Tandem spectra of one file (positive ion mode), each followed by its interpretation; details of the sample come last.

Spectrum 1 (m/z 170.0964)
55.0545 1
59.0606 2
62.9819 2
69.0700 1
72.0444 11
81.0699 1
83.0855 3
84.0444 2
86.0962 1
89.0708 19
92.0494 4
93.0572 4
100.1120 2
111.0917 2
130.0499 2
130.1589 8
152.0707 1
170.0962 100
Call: Composition C12H12N+; not identified further. A better scan would help confirm this. Observed at 724 s.

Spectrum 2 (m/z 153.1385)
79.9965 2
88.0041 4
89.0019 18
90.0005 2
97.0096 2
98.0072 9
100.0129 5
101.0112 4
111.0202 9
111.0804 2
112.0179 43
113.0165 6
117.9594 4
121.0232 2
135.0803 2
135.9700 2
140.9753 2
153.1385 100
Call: Best ion formula, uncertain: C9H17N2+. Another ion of the same compound would help confirm this. Observed at 724 s.

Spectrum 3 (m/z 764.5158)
57.0701 16 C4H9+
67.0543 21 C5H7+
81.0698 32 C6H9+
95.0854 29 C7H11+
109.1011 15 C8H13+
120.9660 100
164.0081 32 C2H8NNaO4P+
184.0732 63
185.0767 17
337.2732 18 C21H37O3+
339.2888 24 C21H39O3+
426.2371 31 C20H38NNaO5P+
457.2320 28 C21H39NaO7P+
458.2359 14
459.2469 41 C21H41NaO7P+
575.5023 63
576.5048 16
764.5109 16 precursor
Call: Best ion formula, uncertain: C41H76NNaO8P+. Estimated probability 0.78. Observed at 725 s.

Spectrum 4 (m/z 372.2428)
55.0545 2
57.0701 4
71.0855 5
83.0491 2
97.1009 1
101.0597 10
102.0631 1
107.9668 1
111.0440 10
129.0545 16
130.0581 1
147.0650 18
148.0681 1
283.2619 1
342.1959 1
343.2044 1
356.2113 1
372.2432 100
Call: Low-mass fragments fit 147.0650 C6H11O4+, 129.0545 C6H9O3+, 111.0440 C6H7O2+, 101.0597 C5H9O2+, 83.0491 C5H7O+, 71.0855 C5H11+, 57.0701 C4H9+, 55.0545 C4H7+. Observed at 726 s.

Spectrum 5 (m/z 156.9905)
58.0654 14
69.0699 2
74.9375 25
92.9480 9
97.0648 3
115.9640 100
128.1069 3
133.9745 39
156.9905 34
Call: Reads as inorganic or metal-containing ion. Estimated probability 0.80. Observed at 727 s.

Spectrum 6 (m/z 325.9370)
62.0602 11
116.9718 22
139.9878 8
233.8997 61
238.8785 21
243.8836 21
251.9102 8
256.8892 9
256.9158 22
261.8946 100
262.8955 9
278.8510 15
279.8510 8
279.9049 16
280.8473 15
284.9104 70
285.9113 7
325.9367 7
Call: Reads as inorganic or metal-containing ion. Estimated probability 0.80. Observed at 728 s.

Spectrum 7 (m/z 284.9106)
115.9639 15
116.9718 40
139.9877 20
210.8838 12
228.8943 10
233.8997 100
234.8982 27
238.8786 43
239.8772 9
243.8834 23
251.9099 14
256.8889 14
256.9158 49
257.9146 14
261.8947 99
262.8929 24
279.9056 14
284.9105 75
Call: Reads as inorganic or metal-containing ion. Estimated probability 0.80. Observed at 728 s.

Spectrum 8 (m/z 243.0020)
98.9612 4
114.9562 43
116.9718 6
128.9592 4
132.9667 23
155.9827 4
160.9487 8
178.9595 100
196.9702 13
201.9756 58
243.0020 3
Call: Reads as inorganic or metal-containing ion. Estimated probability 0.80. Observed at 728 s.

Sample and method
Organism or sample type: Alternaria
Mass spectrometer: Q Exactive
Sample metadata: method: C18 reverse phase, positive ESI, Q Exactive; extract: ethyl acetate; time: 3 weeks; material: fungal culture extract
Study: Chemical and Genetic Fungal Diversity
Keywords: LCMS, ALTERNARIA
MassIVE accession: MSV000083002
